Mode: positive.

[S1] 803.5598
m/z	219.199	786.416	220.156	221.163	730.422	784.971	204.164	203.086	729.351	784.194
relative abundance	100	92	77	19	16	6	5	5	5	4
Best ion formula, uncertain: C48H73N4O6+. The selected precursor is its M+2 isotope peak. Confidence 0.56. RT 14.2 min.

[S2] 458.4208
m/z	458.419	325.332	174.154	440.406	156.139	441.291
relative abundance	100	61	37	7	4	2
Ion formula C27H56NO4+; adduct and structure open. This scan alone may not settle the call. Confidence 0.90. RT 14.6 min.
Peaks:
- 156.139 C9H18NO+
- 440.406 C27H54NO3+ loss of H2O
- 458.419 C27H56NO4+ (precursor)

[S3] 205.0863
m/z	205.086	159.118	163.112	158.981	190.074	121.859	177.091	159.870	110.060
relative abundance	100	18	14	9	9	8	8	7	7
Best ion formula, uncertain: C12H13O3+. This scan alone may not settle the call. RT 14.0 min.

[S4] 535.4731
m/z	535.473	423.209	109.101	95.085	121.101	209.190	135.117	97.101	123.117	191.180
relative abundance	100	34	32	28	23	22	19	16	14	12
Ion formula C34H63O4+; adduct and structure open. Likely class: Glycerolipids. Confidence 0.95. RT 13.3 min.
Peaks:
- 95.085 C7H11+
- 97.101 C7H13+
- 109.101 C8H13+
- 121.101 C9H13+
- 123.117 C9H15+
- 135.117 C10H15+
- 191.180 C14H23+
- 209.190 C14H25O+
- 535.473 C34H63O4+ (precursor)

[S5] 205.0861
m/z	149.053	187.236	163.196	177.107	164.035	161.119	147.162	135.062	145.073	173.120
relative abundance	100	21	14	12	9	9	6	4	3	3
Best ion formula, uncertain: C12H13O3+. This scan alone may not settle the call. Some main peaks are unassigned, so the spectrum may be mixed. RT 15.5 min.

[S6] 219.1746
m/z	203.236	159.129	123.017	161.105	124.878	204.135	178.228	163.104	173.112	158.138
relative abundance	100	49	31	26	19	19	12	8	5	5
Best ion formula, uncertain: C15H23O+. This scan alone may not settle the call. Some main peaks are unassigned, so the spectrum may be mixed. RT 14.5 min.

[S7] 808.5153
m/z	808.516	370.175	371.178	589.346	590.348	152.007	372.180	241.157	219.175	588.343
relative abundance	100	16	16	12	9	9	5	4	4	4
Best ion formula, uncertain: C48H69N3NaO6+. The selected precursor is its M+2 isotope peak. Confidence 0.56. RT 14.3 min.

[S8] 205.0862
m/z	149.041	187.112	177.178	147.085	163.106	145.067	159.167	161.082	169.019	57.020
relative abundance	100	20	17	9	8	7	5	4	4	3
Best ion formula, uncertain: C12H13O3+. This scan alone may not settle the call. Some main peaks are unassigned, so the spectrum may be mixed. RT 12.5 min.

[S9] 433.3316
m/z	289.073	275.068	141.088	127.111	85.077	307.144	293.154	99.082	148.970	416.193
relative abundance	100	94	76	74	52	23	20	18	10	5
Best ion formula, uncertain: C27H45O4+. This scan alone may not settle the call. Some main peaks are unassigned, so the spectrum may be mixed. RT 14.5 min.

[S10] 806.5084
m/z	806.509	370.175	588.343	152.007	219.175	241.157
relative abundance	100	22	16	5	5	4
[M+Na]+ of C48H69N3O6; a weak lead is CC(C)Cc1cc(Cn2c(=O)n(Cc3cc(CC(C)C)c(O)c(C(C)(C)C)c3)c(=O)n(Cc3cc(CC(C)C)c(O)c(C(C)(C)C)c3)c2=O)cc(C(C)(C)C)c1O or something close to it. Likely class: Benzene and substituted derivatives. Confidence 0.51. RT 14.2 min.
Peaks:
- 152.007 C3H3N3NaO3+
- 219.175 C15H23O+
- 806.509 C48H69N3NaO6+ (precursor)
Structure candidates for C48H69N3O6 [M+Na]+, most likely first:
- Irganox 3114, CC(C)(C)c1cc(Cn2c(=O)n(Cc3cc(C(C)(C)C)c(O)c(C(C)(C)C)c3)c(=O)n(Cc3cc(C(C)(C)C)c(O)c(C(C)(C)C)c3)c2=O)cc(C(C)(C)C)c1O (0.30)
- CC(C)Cc1cc(Cn2c(=O)n(Cc3cc(CC(C)C)c(O)c(C(C)(C)C)c3)c(=O)n(Cc3cc(CC(C)C)c(O)c(C(C)(C)C)c3)c2=O)cc(C(C)(C)C)c1O (0.03)
- not listed (0.67)

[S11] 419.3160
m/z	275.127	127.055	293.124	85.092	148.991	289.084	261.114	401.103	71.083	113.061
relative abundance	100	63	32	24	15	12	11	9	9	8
Best ion formula, uncertain: C26H43O4+. This scan alone may not settle the call. Some main peaks are unassigned, so the spectrum may be mixed. RT 13.6 min.

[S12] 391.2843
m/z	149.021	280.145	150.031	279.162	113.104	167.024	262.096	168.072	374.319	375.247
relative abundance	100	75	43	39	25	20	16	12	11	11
Best ion formula, uncertain: C24H39O4+. Some main peaks are unassigned, so the spectrum may be mixed. RT 12.3 min.

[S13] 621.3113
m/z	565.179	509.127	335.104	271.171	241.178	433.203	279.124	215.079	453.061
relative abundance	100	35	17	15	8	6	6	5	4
Ion formula C33H51O7P2+; adduct and structure open. This scan alone may not settle the call. Some main peaks are unassigned, so the spectrum may be mixed. RT 12.5 min.

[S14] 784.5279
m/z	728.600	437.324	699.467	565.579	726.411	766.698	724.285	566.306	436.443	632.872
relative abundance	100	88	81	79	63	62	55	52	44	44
Best ion formula, uncertain: C48H70N3O6+. This ion alone may not settle the call. RT 14.3 min.

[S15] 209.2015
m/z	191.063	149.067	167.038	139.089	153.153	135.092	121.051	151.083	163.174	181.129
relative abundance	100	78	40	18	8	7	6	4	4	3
Likely siloxane background ion. This scan alone may not settle the call. Confidence 0.93. RT 14.8 min.

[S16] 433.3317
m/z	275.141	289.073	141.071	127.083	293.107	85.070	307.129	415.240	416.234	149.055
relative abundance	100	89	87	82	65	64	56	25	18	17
Best ion formula, uncertain: C27H45O4+. This scan alone may not settle the call. Some main peaks are unassigned, so the spectrum may be mixed. RT 13.8 min.

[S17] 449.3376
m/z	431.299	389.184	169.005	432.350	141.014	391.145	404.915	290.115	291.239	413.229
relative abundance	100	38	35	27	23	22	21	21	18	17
Best ion formula, uncertain: C26H45N2O4+. This scan alone may not settle the call. Some main peaks are unassigned, so the spectrum may be mixed. RT 12.7 min.

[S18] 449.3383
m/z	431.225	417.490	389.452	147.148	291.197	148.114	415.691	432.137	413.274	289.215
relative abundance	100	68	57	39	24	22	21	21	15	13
Best ion formula, uncertain: C26H45N2O4+. This scan alone may not settle the call. Some main peaks are unassigned, so the spectrum may be mixed. RT 13.4 min.

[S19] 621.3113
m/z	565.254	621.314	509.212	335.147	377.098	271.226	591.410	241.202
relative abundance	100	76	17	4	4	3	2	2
Likely formula C33H50O7P2 ([M+H]+, ion C33H51O7P2+). This scan alone may not settle the call. Confidence 0.84. RT 13.0 min.
Peaks:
- 565.254 C29H43O7P2+ loss of C4H8
- 621.314 C33H51O7P2+ (precursor)
Structure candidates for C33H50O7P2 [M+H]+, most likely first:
- CC(C)(C)c1ccc(OP2OCC3(CO2)COP(=O)(Oc2ccc(C(C)(C)C)cc2C(C)(C)C)OC3)c(C(C)(C)C)c1 (0.29)
- CC(C)(C)c1ccc(OP2(=O)OCC3(CO2)COP(=O)(c2ccc(C(C)(C)C)cc2C(C)(C)C)OC3)c(C(C)(C)C)c1 (in silico) (0.03)
- not listed (0.68)

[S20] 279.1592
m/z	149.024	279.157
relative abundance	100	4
Likely formula C16H22O4 ([M+H]+, ion C16H23O4+). Likely class: Benzene and substituted derivatives. Confidence 0.80. RT 15.3 min.
Peaks:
- 149.024 C8H5O3+
- 279.157 C16H23O4+ (precursor)
Structure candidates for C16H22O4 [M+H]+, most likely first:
- Diisobutyl phthalate, CC(C)COC(=O)c1ccccc1C(=O)OCC(C)C (0.30)
- Octyl hydrogen phthalate, CCCCCCCCOC(=O)c1ccccc1C(=O)O (0.06)
- Dibutyl phthalate, CCCCOC(=O)c1ccccc1C(=O)OCCCC (0.06)
- not listed (0.58)

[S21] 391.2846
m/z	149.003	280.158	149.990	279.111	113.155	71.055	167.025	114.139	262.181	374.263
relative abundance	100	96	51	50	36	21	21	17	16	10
Best ion formula, uncertain: C24H39O4+. This scan alone may not settle the call. Some main peaks are unassigned, so the spectrum may be mixed. RT 14.1 min.

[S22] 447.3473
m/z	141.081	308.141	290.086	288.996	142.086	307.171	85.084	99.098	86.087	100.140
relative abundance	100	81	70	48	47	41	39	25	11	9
Best ion formula, uncertain: C28H47O4+. This scan alone may not settle the call. Some main peaks are unassigned, so the spectrum may be mixed. RT 14.8 min.

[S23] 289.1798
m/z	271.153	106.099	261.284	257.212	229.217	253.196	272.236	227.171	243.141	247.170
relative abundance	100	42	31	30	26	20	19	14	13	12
Ion formula C18H25O3+; adduct and structure open. This scan alone may not settle the call. Some main peaks are unassigned, so the spectrum may be mixed. RT 15.4 min.

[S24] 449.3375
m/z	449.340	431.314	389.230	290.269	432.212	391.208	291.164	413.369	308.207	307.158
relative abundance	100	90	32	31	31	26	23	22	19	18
Best ion formula, uncertain: C26H45N2O4+. This scan alone may not settle the call. Some main peaks are unassigned, so the spectrum may be mixed. RT 14.0 min.

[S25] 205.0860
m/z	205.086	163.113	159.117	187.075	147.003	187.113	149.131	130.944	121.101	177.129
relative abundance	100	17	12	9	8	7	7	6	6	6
Best ion formula, uncertain: C12H13O3+. This scan alone may not settle the call. RT 13.5 min.

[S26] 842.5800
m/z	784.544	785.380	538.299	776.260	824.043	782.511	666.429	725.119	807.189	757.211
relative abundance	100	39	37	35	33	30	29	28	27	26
Best ion formula, uncertain: C50H76N5O6+. This ion alone may not settle the call. RT 14.2 min.

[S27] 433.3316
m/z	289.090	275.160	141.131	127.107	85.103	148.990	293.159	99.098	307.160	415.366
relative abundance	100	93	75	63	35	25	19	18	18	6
Best ion formula, uncertain: C27H45O4+. This scan alone may not settle the call. Some main peaks are unassigned, so the spectrum may be mixed. RT 14.9 min.

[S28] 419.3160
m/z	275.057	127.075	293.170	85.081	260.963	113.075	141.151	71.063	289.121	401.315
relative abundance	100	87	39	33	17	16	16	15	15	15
Ion formula C26H43O4+; adduct and structure open. This scan alone may not settle the call. Some main peaks are unassigned, so the spectrum may be mixed. RT 13.0 min.

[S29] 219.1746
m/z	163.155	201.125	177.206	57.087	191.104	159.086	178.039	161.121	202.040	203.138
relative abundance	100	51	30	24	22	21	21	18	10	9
Best ion formula, uncertain: C15H23O+. This scan alone may not settle the call. Some main peaks are unassigned, so the spectrum may be mixed. RT 12.6 min.

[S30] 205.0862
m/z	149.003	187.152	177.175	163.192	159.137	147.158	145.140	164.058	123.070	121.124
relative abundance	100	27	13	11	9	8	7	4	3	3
Best ion formula, uncertain: C12H13O3+. This scan alone may not settle the call. Some main peaks are unassigned, so the spectrum may be mixed. RT 12.9 min.

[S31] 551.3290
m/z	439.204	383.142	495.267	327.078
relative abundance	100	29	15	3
Tentatively bis(2,4-ditert-butylphenyl) phenyl phosphate, CC(C)(C)c1ccc(OP(=O)(Oc2ccccc2)Oc2ccc(C(C)(C)C)cc2C(C)(C)C)c(C(C)(C)C)c1 (C34H47O4P, [M+H]+). Likely class: Organic phosphoric acids and derivatives. Confidence 0.55. RT 15.1 min.
Peaks:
- 383.142 C22H24O4P+
- 439.204 C26H32O4P+
- 495.267 C30H40O4P+ loss of C4H8
Structure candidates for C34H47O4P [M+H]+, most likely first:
- bis(2,4-ditert-butylphenyl) phenyl phosphate, CC(C)(C)c1ccc(OP(=O)(Oc2ccccc2)Oc2ccc(C(C)(C)C)cc2C(C)(C)C)c(C(C)(C)C)c1 (0.55)
- not listed (0.45)

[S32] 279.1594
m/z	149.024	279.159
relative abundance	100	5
[M+H]+ of C16H22O4; a weak lead is Dibutyl phthalate, CCCCOC(=O)c1ccccc1C(=O)OCCCC or something close to it. Likely class: Benzene and substituted derivatives. Confidence 0.52. RT 13.8 min.
Peaks:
- 149.024 C8H5O3+
- 279.159 C16H23O4+ (precursor)
Structure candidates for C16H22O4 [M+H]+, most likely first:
- Dibutyl phthalate, CCCCOC(=O)c1ccccc1C(=O)OCCCC (0.52)
- Diisobutyl phthalate, CC(C)COC(=O)c1ccccc1C(=O)OCC(C)C (0.04)
- Octyl hydrogen phthalate, CCCCCCCCOC(=O)c1ccccc1C(=O)O (0.03)
- not listed (0.41)

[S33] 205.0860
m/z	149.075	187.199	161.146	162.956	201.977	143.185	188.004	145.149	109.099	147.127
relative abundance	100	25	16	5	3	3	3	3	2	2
Best ion formula, uncertain: C12H13O3+. This scan alone may not settle the call. Some main peaks are unassigned, so the spectrum may be mixed. RT 14.4 min.

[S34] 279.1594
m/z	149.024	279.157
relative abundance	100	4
Likely formula C16H22O4 ([M+H]+, ion C16H23O4+). Likely class: Benzene and substituted derivatives. Confidence 0.80. RT 13.2 min.
Peaks:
- 149.024 C8H5O3+
- 279.157 C16H23O4+ (precursor)
Structure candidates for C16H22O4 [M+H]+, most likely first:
- Diisobutyl phthalate, CC(C)COC(=O)c1ccccc1C(=O)OCC(C)C (0.30)
- Octyl hydrogen phthalate, CCCCCCCCOC(=O)c1ccccc1C(=O)O (0.05)
- Dibutyl phthalate, CCCCOC(=O)c1ccccc1C(=O)OCCCC (0.05)
- not listed (0.60)

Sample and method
Source: Homo sapiens
MS platform: LTQ Velos ETD
Preparation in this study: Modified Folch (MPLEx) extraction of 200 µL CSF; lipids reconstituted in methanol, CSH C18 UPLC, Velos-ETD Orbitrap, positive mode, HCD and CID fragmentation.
Sample: clinical group: reference population (no known metabolic disease); method: lipidomics LC-MS/MS positive mode; material: cerebrospinal fluid
Title: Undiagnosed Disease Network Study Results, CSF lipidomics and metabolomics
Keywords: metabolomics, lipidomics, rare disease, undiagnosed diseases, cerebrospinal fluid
